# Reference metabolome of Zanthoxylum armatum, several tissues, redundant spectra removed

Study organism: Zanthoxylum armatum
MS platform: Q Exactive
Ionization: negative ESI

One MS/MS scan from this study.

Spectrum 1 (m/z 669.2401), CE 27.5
strong (>30%): 195.1390 [C12H19O2-]
medium (5-30%): 57.0345 [C3H5O-] 85.0295 [C4H5O2-] 119.0503 [C8H7O-] 163.0402 [C9H7O3-] 169.1233 [C10H17O2-] 181.0509 [C9H9O4-] 196.1424 255.1600 [C14H23O4-] 299.1497 [C15H23O6-]
weak (<5%): 83.0503 [C5H7O-] 343.1029
Interpretation: Best ion formula, uncertain: C31H41O16-. Estimated probability 0.85.
